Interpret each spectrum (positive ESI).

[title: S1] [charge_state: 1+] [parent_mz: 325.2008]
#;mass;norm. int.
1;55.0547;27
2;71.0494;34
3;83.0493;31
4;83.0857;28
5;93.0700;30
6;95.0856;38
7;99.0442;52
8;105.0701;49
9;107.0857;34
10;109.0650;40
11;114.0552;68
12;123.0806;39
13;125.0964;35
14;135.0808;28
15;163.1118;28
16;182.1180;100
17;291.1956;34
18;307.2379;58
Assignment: The ion is C18H29O5+. A better scan would help confirm this. It comes off at 3.4 min.
Peak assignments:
  55.0547 = C4H7+
  71.0494 = C4H7O+
  83.0493 = C5H7O+
  83.0857 = C6H11+
  93.0700 = C7H9+
  95.0856 = C7H11+
  99.0442 = C5H7O2+
  105.0701 = C8H9+
  107.0857 = C8H11+
  109.0650 = C7H9O+
  123.0806 = C8H11O+
  125.0964 = C8H13O+
  135.0808 = C9H11O+
  163.1118 = C11H15O+

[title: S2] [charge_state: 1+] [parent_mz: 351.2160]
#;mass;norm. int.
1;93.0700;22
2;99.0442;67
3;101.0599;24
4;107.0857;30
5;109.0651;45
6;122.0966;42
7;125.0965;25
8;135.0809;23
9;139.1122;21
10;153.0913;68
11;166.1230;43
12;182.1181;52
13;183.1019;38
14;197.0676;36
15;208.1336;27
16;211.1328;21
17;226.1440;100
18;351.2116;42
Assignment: The ion is C20H31O5+. A better scan would help confirm this. It comes off at 3.4 min.
Peak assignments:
  93.0700 = C7H9+
  99.0442 = C5H7O2+
  101.0599 = C5H9O2+
  107.0857 = C8H11+
  109.0651 = C7H9O+
  125.0965 = C8H13O+
  135.0809 = C9H11O+
  139.1122 = C9H15O+
  153.0913 = C9H13O2+
  183.1019 = C10H15O3+
  211.1328 = C12H19O3+

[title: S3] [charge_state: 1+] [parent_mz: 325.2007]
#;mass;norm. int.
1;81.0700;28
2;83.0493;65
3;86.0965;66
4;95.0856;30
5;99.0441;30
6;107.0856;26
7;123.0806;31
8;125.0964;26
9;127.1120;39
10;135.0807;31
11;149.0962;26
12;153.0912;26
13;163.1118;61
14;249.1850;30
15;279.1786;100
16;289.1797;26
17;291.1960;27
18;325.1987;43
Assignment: Precursor loses 2 H2O to 289.1797. Low-mass fragments fit 163.1118 C11H15O+, 153.0912 C9H13O2+, 149.0962 C10H13O+, 135.0807 C9H11O+, 127.1120 C8H15O+, 125.0964 C8H13O+, 123.0806 C8H11O+, 107.0856 C8H11+, 99.0441 C5H7O2+, 95.0856 C7H11+, 86.0965 C5H12N+, 83.0493 C5H7O+, 81.0700 C6H9+. Possible markers: 86.0965 (leucine or isoleucine immonium). It comes off at 3.6 min.

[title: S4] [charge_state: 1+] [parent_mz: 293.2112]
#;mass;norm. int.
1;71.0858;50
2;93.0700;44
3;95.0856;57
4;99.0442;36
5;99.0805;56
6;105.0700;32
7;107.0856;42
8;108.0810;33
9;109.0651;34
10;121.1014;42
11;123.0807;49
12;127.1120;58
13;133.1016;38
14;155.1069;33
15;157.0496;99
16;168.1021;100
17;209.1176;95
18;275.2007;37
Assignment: C18H29O3+; most likely C18H28O3 as [M+H]+. No structure assigned. It comes off at 3.7 min.
Peak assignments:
  71.0858 = C5H11+
  93.0700 = C7H9+
  95.0856 = C7H11+
  99.0442 = C5H7O2+
  99.0805 = C6H11O+
  105.0700 = C8H9+
  107.0856 = C8H11+
  109.0651 = C7H9O+
  121.1014 = C9H13+
  123.0807 = C8H11O+
  127.1120 = C8H15O+
  133.1016 = C10H13+
  155.1069 = C9H15O2+
  209.1176 = C12H17O3+ (loss of C6H12)
  275.2007 = C18H27O2+ (loss of H2O)

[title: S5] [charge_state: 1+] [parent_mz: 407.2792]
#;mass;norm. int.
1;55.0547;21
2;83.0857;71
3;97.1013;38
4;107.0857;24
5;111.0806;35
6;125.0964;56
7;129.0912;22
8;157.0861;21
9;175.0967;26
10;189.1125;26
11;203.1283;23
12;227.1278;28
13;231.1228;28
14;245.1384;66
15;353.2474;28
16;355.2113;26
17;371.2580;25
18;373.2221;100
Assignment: C24H39O5+; most likely C24H38O5 as [M+H]+. No structure assigned. It comes off at 3.7 min.
Peak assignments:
  55.0547 = C4H7+
  83.0857 = C6H11+
  97.1013 = C7H13+
  107.0857 = C8H11+
  111.0806 = C7H11O+
  125.0964 = C8H13O+
  129.0912 = C7H13O2+
  157.0861 = C8H13O3+
  175.0967 = C8H15O4+
  189.1125 = C9H17O4+
  203.1283 = C10H19O4+
  227.1278 = C12H19O4+
  231.1228 = C11H19O5+
  245.1384 = C12H21O5+
  353.2474 = C24H33O2+ (loss of 3 H2O)
  371.2580 = C24H35O3+ (loss of 2 H2O)
Ranked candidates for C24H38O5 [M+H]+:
  3-alpha-7-beta-12-keto, CC(CCC(=O)O)C1CCC2C3C(O)CC4CC(O)CCC4(C)C3CC(=O)C12C, p=0.19
  3alpha,12beta-Dihydroxy-11-oxo-5beta-cholan-24-oic Acid, CC(CCC(=O)O)C1CCC2C3CCC4CC(O)CCC4(C)C3C(=O)C(O)C12C, p=0.08
  3alpha,9alpha-Dihydroxy-11-oxo-5beta-cholan-24-oic Acid, CC(CCC(=O)O)C1CCC2C3CCC4CC(O)CCC4(C)C3(O)C(=O)CC12C, p=0.07
  none of these, p=0.66

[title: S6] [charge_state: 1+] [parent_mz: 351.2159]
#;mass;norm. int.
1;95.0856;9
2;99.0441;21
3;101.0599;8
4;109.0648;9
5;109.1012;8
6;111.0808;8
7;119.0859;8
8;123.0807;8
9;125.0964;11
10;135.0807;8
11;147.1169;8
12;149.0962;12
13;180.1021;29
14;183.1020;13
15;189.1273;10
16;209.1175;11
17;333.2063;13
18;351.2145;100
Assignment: Precursor loses H2O to 333.2063. Low-mass fragments fit 149.0962 C10H13O+, 147.1169 C11H15+, 135.0807 C9H11O+, 125.0964 C8H13O+, 123.0807 C8H11O+, 119.0859 C9H11+, 111.0808 C7H11O+, 109.1012 C8H13+, 109.0648 C7H9O+, 101.0599 C5H9O2+, 99.0441 C5H7O2+, 95.0856 C7H11+. It comes off at 3.8 min.

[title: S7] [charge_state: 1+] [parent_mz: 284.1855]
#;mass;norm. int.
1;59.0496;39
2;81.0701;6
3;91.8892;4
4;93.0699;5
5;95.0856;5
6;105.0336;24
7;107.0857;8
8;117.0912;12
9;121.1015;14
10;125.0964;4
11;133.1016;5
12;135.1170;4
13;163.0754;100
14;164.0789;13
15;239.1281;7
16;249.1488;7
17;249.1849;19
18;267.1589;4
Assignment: Ion formula probably C15H26NO4+. Much of the strong signal is not assigned to this ion. It comes off at 3.9 min.

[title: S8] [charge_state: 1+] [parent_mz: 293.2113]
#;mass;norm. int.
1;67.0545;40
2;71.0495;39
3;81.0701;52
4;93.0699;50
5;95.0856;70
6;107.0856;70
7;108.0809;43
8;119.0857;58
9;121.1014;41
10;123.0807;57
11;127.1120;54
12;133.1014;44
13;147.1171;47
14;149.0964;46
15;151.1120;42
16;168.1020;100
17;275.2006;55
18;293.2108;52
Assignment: The ion is C18H29O3+. Likely class: Fatty Acyls. It comes off at 3.9 min.
Peak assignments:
  67.0545 = C5H7+
  71.0495 = C4H7O+
  81.0701 = C6H9+
  93.0699 = C7H9+
  95.0856 = C7H11+
  107.0856 = C8H11+
  119.0857 = C9H11+
  121.1014 = C9H13+
  123.0807 = C8H11O+
  127.1120 = C8H15O+
  133.1014 = C10H13+
  147.1171 = C11H15+
  149.0964 = C10H13O+
  151.1120 = C10H15O+
  275.2006 = C18H27O2+ (loss of H2O)
  293.2108 = C18H29O3+ (precursor)

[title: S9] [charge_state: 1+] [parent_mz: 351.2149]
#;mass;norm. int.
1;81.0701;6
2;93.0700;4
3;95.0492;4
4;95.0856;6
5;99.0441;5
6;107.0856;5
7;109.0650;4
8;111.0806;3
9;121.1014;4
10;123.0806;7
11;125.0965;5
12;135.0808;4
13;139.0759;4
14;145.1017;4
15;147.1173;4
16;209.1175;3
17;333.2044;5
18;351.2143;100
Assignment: C18H32NaO5+; most likely C18H32O5 as [M+Na]+. No structure assigned. This ion alone may not settle the call. It comes off at 4.0 min.
Peak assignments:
  81.0701 = C6H9+
  93.0700 = C7H9+
  95.0492 = C6H7O+
  95.0856 = C7H11+
  99.0441 = C5H7O2+
  107.0856 = C8H11+
  109.0650 = C7H9O+
  111.0806 = C7H11O+
  121.1014 = C9H13+
  123.0806 = C8H11O+
  125.0965 = C8H13O+
  135.0808 = C9H11O+
  139.0759 = C8H11O2+
  145.1017 = C11H13+
  147.1173 = C11H15+
  209.1175 = C12H17O3+
  333.2044 = C18H30NaO4+ (loss of H2O)
  351.2143 = C18H32NaO5+ (precursor)

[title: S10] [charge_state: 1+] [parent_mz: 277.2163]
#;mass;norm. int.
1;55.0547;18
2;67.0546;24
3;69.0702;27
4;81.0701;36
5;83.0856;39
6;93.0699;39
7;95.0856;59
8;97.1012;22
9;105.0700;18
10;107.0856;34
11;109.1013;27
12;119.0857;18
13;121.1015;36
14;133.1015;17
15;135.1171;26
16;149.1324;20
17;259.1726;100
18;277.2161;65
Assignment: The ion is C18H29O2+. Likely class: Fatty Acyls. It comes off at 4.1 min.
Peak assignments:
  55.0547 = C4H7+
  67.0546 = C5H7+
  69.0702 = C5H9+
  81.0701 = C6H9+
  83.0856 = C6H11+
  93.0699 = C7H9+
  95.0856 = C7H11+
  97.1012 = C7H13+
  105.0700 = C8H9+
  107.0856 = C8H11+
  109.1013 = C8H13+
  119.0857 = C9H11+
  121.1015 = C9H13+
  133.1015 = C10H13+
  135.1171 = C10H15+
  149.1324 = C11H17+
  277.2161 = C18H29O2+ (precursor)

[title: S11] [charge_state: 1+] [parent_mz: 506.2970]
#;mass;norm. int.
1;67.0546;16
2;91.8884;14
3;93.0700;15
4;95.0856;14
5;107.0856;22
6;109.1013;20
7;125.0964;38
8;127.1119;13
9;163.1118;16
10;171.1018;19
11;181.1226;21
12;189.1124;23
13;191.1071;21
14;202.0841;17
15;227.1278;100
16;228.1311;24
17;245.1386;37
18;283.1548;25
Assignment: C24H44NO10+; most likely C24H40O10 as [M+NH4]+. No structure assigned. It comes off at 4.2 min.
Peak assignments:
  67.0546 = C5H7+
  93.0700 = C7H9+
  95.0856 = C7H11+
  107.0856 = C8H11+
  109.1013 = C8H13+
  125.0964 = C8H13O+
  127.1119 = C8H15O+
  163.1118 = C11H15O+
  171.1018 = C9H15O3+
  181.1226 = C11H17O2+
  189.1124 = C9H17O4+
  191.1071 = C12H15O2+
  227.1278 = C12H19O4+
  245.1386 = C12H21O5+
  283.1548 = C15H23O5+

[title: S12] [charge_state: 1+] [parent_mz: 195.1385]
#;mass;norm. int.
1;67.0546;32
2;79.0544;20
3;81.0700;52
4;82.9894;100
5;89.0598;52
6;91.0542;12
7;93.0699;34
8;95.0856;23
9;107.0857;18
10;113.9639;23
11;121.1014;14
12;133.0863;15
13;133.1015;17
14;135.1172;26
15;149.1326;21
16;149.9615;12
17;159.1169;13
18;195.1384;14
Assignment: The ion is C12H19O2+. It comes off at 4.2 min.
Peak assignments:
  67.0546 = C5H7+
  79.0544 = C6H7+
  81.0700 = C6H9+
  91.0542 = C7H7+
  93.0699 = C7H9+
  95.0856 = C7H11+
  107.0857 = C8H11+ (loss of C4H8O2)
  121.1014 = C9H13+ (loss of C3H6O2)
  133.1015 = C10H13+ (loss of C2H6O2)
  135.1172 = C10H15+ (loss of C2H4O2)
  149.1326 = C11H17+ (loss of CH2O2)
  159.1169 = C12H15+ (loss of 2 H2O)
  195.1384 = C12H19O2+ (precursor)

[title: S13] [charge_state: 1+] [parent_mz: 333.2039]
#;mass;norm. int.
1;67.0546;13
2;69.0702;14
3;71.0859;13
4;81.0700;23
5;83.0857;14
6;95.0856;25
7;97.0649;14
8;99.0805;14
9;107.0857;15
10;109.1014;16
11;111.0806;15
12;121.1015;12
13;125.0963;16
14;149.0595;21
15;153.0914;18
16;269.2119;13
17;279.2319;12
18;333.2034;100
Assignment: Ion formula probably C18H30NaO4+. This ion alone may not settle the call. It comes off at 4.2 min.
Peak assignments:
  67.0546 = C5H7+
  69.0702 = C5H9+
  71.0859 = C5H11+
  81.0700 = C6H9+
  83.0857 = C6H11+
  95.0856 = C7H11+
  97.0649 = C6H9O+
  99.0805 = C6H11O+
  107.0857 = C8H11+
  109.1014 = C8H13+
  111.0806 = C7H11O+
  121.1015 = C9H13+
  125.0963 = C8H13O+
  149.0595 = C9H9O2+
  153.0914 = C9H13O2+
  269.2119 = C16H29O3+ (loss of C2HNaO)
  333.2034 = C18H30NaO4+ (precursor)

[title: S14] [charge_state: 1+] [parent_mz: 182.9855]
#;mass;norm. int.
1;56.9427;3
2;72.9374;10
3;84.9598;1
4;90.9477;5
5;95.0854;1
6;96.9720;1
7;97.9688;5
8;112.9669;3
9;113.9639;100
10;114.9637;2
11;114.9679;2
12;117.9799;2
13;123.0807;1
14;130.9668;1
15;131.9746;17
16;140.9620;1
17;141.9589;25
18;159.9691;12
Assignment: Reads as inorganic or metal-containing ion. It comes off at 4.3 min.

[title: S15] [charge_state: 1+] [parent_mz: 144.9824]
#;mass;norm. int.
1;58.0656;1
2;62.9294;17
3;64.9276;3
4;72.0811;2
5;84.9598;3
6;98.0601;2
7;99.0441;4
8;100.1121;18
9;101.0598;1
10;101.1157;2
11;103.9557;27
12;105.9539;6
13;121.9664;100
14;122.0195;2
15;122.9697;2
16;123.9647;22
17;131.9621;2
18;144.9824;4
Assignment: Reads as inorganic or metal-containing ion. It comes off at 4.3 min.

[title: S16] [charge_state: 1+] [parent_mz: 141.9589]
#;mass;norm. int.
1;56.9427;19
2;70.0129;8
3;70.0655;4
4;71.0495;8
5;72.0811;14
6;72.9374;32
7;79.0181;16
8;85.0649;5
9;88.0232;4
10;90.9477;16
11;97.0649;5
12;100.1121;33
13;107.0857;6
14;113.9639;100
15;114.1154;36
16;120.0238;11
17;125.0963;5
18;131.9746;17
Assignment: Reads as inorganic or metal-containing ion. It comes off at 4.3 min.

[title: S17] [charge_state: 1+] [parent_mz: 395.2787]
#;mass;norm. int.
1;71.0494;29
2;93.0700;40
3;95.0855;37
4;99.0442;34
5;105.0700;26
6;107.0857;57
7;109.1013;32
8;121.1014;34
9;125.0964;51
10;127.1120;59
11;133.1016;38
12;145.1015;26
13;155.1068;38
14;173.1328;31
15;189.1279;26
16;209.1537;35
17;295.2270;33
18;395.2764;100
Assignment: Tentative formulas, best first: C23H39O5+ (100% of fragment height). Under C23H39O5+: assigned ions: 295.2270 C18H31O3+, 209.1537 C13H21O2+, 189.1279 C13H17O+, 173.1328 C13H17+, 155.1068 C9H15O2+, 145.1015 C11H13+, 133.1016 C10H13+, 127.1120 C8H15O+, 125.0964 C8H13O+, 121.1014 C9H13+, 109.1013 C8H13+, 107.0857 C8H11+, 105.0700 C8H9+, 99.0442 C5H7O2+, 95.0855 C7H11+, 93.0700 C7H9+, 71.0494 C4H7O+. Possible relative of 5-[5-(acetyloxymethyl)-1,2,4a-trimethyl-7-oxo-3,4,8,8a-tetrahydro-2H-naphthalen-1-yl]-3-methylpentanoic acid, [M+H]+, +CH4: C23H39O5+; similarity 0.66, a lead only. It comes off at 4.4 min.

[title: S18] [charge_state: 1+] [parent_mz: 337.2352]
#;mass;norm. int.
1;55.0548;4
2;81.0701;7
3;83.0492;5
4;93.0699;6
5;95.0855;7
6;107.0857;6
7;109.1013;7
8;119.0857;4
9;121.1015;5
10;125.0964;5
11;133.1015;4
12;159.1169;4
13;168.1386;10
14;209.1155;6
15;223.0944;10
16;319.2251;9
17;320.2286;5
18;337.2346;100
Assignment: C18H34NaO4+; most likely C18H34O4 as [M+Na]+. No structure assigned. This ion alone may not settle the call. It comes off at 4.4 min.
Peak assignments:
  55.0548 = C4H7+
  81.0701 = C6H9+
  83.0492 = C5H7O+
  93.0699 = C7H9+
  95.0855 = C7H11+
  107.0857 = C8H11+
  109.1013 = C8H13+
  119.0857 = C9H11+
  121.1015 = C9H13+
  125.0964 = C8H13O+
  133.1015 = C10H13+
  159.1169 = C12H15+
  209.1155 = C10H18NaO3+
  223.0944 = C10H16NaO4+
  319.2251 = C18H32NaO3+ (loss of H2O)
  337.2346 = C18H34NaO4+ (precursor)

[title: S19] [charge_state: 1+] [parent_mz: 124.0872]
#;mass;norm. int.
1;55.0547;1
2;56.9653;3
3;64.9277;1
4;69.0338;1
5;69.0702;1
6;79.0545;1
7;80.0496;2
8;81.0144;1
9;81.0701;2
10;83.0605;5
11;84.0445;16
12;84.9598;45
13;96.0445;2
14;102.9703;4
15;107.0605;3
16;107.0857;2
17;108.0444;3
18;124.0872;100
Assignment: Ion formula probably C6H10N3+. The call may need more than this one scan. It comes off at 4.5 min.

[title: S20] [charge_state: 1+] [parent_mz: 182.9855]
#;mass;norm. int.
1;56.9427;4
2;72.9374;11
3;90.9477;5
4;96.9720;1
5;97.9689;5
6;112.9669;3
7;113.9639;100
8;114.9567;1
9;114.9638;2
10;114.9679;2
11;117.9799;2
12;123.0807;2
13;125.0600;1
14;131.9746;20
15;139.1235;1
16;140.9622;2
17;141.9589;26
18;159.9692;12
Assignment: Reads as inorganic or metal-containing ion. It comes off at 4.5 min.

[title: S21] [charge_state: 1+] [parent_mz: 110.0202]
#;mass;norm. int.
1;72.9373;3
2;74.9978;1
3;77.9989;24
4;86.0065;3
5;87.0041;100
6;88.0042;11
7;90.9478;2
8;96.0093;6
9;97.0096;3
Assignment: Likely magnesium adduct ion: MgC2H4N3O+. A better scan would help confirm this. It comes off at 4.6 min.

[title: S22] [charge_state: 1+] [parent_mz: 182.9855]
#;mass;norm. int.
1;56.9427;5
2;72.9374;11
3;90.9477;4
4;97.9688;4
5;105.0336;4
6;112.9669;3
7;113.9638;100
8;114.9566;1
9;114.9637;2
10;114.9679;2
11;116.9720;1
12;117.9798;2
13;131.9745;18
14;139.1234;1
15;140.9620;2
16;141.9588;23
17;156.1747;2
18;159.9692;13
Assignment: Reads as inorganic or metal-containing ion. It comes off at 4.7 min.

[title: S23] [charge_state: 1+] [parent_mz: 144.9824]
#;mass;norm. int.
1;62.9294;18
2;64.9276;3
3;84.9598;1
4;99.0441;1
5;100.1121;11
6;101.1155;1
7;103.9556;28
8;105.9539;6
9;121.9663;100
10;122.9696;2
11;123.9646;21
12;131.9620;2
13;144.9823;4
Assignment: Reads as inorganic or metal-containing ion. It comes off at 4.8 min.

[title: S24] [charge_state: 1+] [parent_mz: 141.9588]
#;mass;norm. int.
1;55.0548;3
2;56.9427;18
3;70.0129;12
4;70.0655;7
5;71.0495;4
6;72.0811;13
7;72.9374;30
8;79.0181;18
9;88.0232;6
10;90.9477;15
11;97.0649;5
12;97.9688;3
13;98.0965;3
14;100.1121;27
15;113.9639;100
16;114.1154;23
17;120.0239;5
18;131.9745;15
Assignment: Likely iron adduct ion: FeC3H4NO2+. It comes off at 4.8 min.

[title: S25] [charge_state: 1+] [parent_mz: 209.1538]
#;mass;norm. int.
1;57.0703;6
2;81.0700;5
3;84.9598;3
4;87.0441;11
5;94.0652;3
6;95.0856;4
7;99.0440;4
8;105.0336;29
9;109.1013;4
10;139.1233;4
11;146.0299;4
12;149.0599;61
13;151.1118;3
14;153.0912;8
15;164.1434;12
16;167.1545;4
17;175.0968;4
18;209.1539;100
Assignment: Ion formula probably C13H21O2+. It comes off at 4.8 min.

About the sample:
Sample origin: Homo sapiens
Instrument: Q Exactive
Study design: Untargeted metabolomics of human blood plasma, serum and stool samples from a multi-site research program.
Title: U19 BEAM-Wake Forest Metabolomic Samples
